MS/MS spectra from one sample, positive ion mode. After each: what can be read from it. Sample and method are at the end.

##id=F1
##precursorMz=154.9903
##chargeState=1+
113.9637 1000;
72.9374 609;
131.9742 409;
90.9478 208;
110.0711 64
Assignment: Likely inorganic or metal-containing ion. Estimated probability 0.80. Eluted at 34 s.

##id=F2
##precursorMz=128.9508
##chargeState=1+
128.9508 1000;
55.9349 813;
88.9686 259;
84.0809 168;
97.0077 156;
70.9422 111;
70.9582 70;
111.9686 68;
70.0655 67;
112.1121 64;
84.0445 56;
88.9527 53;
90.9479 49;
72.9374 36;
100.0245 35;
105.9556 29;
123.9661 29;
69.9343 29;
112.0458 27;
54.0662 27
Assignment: Likely inorganic or metal-containing ion. Estimated probability 0.80. Eluted at 48 s.

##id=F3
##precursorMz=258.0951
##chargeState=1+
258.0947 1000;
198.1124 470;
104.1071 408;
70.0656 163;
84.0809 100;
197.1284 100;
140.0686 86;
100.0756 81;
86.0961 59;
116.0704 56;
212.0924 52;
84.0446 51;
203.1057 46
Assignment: Ion formula probably C9H17NNaO6+. Another ion of the same compound would help confirm this. Estimated probability 0.59. Eluted at 31 s.
Assigned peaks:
70.0656: C4H8N+
84.0446: C4H6NO+
84.0809: C5H10N+
86.0961: C5H12N+
100.0756: C5H10NO+
104.1071: C5H14NO+
116.0704: C5H10NO2+
140.0686: C5H11NNaO2+
258.0947: C9H17NNaO6+ precursor

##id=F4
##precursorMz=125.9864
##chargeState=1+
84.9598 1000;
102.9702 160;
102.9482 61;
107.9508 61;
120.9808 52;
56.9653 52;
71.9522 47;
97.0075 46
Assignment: Likely inorganic or metal-containing ion. Estimated probability 0.80. Eluted at 48 s.

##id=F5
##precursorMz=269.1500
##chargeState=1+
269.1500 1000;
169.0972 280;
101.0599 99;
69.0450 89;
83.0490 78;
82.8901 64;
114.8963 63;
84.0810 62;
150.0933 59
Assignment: Ion formula probably C13H21N2O4+. Another ion of the same compound would help confirm this. Estimated probability 0.69. Eluted at 35 s.
Assigned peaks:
69.0450: C3H5N2+
83.0490: C5H7O+
84.0810: C5H10N+
101.0599: C5H9O2+
169.0972: C8H13N2O2+
269.1500: C13H21N2O4+ precursor

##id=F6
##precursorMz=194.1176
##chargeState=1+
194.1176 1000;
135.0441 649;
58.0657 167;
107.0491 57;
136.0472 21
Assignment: [M]+ of C11H16NO2; best candidate, uncertain: (4-carboxyphenyl)methyl-trimethylazanium, C[N+](C)(C)Cc1ccc(C(=O)O)cc1. Estimated probability 0.58. Eluted at 51 s.
Assigned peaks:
58.0657: C3H8N+
107.0491: C7H7O+ (C4H9NO lost)
135.0441: C8H7O2+ (C3H9N lost)
194.1176: C11H16NO2+ precursor
Chance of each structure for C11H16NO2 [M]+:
0.58 (4-carboxyphenyl)methyl-trimethylazanium, C[N+](C)(C)Cc1ccc(C(=O)O)cc1
0.06 (3-carboxyphenyl)methyl-trimethylazanium, C[N+](C)(C)Cc1cccc(C(=O)O)c1
0.36 not listed

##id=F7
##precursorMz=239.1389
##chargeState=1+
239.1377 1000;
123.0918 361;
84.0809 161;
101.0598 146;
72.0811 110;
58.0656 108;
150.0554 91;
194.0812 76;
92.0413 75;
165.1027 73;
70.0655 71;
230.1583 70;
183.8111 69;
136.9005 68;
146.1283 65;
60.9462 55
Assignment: Ion formula probably C12H19N2O3+. Estimated probability 0.56. Eluted at 33 s.
Assigned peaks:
58.0656: C3H8N+
70.0655: C4H8N+
72.0811: C4H10N+
84.0809: C5H10N+
101.0598: C5H9O2+
123.0918: C7H11N2+
150.0554: C8H8NO2+ (C4H11NO lost)
165.1027: C9H13N2O+ (C3H6O2 lost)
194.0812: C10H12NO3+ (C2H7N lost)
239.1377: C12H19N2O3+ precursor

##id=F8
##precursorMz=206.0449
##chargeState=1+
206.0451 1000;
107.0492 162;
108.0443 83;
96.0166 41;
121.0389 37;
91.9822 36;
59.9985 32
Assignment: Ion formula probably C10H8NO4+. Estimated probability 0.72. Eluted at 36 s.
Assigned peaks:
107.0492: C7H7O+ (C3HNO3 lost)
108.0443: C6H6NO+ (C4H2O3 lost)
206.0451: C10H8NO4+ precursor

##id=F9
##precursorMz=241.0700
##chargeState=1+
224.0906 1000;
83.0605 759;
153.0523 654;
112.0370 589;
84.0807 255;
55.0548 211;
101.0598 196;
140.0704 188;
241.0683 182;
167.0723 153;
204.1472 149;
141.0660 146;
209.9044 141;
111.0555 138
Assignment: Low-mass fragments fit 111.0555 C5H7N2O+, 101.0598 C5H9O2+, 83.0605 C4H7N2+, 55.0548 C4H7+. Eluted at 35 s.

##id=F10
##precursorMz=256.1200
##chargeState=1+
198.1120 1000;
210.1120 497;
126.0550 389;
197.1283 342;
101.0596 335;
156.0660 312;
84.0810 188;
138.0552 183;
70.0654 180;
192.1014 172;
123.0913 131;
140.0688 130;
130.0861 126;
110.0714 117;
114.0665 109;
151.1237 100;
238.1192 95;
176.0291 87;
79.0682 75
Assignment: Ranked ion formulas (unconfirmed): C10H15FN5O2+, score 0.09. Low-mass fragments fit 156.0660 C7H10NO3+, 151.1237 C9H15N2+, 138.0552 C7H8NO2+, 123.0913 C7H11N2+, 114.0665 C4H8N3O+, 110.0714 C5H8N3+, 84.0810 C5H10N+, 70.0654 C4H8N+. Possible markers: 84.0810 (lysine or pipecolate immonium), 70.0654 (proline immonium). Eluted at 31 s.

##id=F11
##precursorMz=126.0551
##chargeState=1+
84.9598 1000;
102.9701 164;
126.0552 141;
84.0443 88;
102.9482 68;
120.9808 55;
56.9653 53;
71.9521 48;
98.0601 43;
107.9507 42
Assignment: Composition C6H8NO2+; not identified further. This scan alone may not settle the call. Much of the strong signal is not assigned to this ion. Eluted at 37 s.

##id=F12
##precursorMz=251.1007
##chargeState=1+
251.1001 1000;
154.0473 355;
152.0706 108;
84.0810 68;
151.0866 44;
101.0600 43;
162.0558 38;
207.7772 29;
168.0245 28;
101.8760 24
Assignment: Ion formula probably C10H16N2NaO4+. Estimated probability 0.50. Eluted at 32 s.
Assigned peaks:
84.0810: C5H10N+
101.0600: C5H9O2+
151.0866: C8H11N2O+
152.0706: C8H10NO2+ (C2H6NNaO2 lost)
154.0473: C5H9NNaO3+ (C5H7NO lost)
162.0558: C9H8NO2+ (CH8NNaO2 lost)
251.1001: C10H16N2NaO4+ precursor

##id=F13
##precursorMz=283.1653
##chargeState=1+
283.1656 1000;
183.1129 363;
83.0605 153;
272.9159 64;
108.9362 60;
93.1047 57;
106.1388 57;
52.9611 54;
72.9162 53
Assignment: Ion formula probably C14H23N2O4+. Another ion of the same compound would help confirm this. Estimated probability 0.85. Eluted at 49 s.
Assigned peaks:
83.0605: C4H7N2+
183.1129: C9H15N2O2+
283.1656: C14H23N2O4+ precursor

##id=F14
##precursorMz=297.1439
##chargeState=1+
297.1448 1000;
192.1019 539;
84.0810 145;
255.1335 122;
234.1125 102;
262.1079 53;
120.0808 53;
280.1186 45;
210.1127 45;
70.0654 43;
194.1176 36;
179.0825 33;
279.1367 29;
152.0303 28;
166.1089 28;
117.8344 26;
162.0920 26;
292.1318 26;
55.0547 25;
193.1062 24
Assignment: Composition C14H21N2O5+; not identified further. This scan alone may not settle the call. Estimated probability 0.94. Eluted at 32 s.
Assigned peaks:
55.0547: C4H7+
70.0654: C4H8N+
84.0810: C5H10N+
120.0808: C8H10N+
162.0920: C10H12NO+
179.0825: C9H11N2O2+
192.1019: C11H14NO2+
194.1176: C11H16NO2+
210.1127: C11H16NO3+ (C3H5NO2 lost)
234.1125: C13H16NO3+ (CH5NO2 lost)
255.1335: C12H19N2O4+ (C2H2O lost)
262.1079: C14H16NO4+ (H2O + NH3 lost)
280.1186: C14H18NO5+ (NH3 lost)
297.1448: C14H21N2O5+ precursor
Chance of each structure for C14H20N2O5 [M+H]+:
0.09 CC(=O)NC(CCCCn1cc(O)c(=O)cc1C)C(=O)O (in silico)
0.04 CC(=O)NC(CCCCn1ccc(=O)c(O)c1C)C(=O)O (in silico)
0.03 CC(=O)NC(CCCCNCC(=O)c1ccco1)C(=O)O (in silico)
0.84 not listed

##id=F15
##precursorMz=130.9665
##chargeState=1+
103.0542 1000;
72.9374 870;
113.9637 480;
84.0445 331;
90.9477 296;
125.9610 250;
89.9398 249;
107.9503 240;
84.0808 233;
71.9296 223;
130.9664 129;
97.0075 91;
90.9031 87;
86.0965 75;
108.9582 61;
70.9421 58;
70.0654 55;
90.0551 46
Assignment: Probably not a sample metabolite as such: iron adduct ion, FeC2H5NO2+. Estimated probability 0.97. Eluted at 33 s.

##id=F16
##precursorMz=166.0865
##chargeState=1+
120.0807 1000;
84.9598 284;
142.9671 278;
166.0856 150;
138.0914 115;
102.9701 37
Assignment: Likely formula C9H11NO2 ([M+H]+, ion C9H12NO2+). This scan alone may not settle the call. Estimated probability 0.74. Eluted at 38 s.
Assigned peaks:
120.0807: C8H10N+ (CH2O2 lost)
138.0914: C8H12NO+ (CO lost)
166.0856: C9H12NO2+ precursor
Chance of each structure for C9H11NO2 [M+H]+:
0.29 Phenylalanine, NC(Cc1ccccc1)C(=O)O
0.71 not listed

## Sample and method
Sample origin: Rattus
MS platform: Q Exactive
Preparation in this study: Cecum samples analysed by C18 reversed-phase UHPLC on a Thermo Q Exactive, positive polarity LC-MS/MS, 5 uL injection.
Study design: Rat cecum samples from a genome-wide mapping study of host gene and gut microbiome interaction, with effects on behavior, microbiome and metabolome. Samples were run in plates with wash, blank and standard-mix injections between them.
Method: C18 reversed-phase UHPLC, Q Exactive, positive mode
Material: cecum
Title: SEED - Rat Cecum
MassIVE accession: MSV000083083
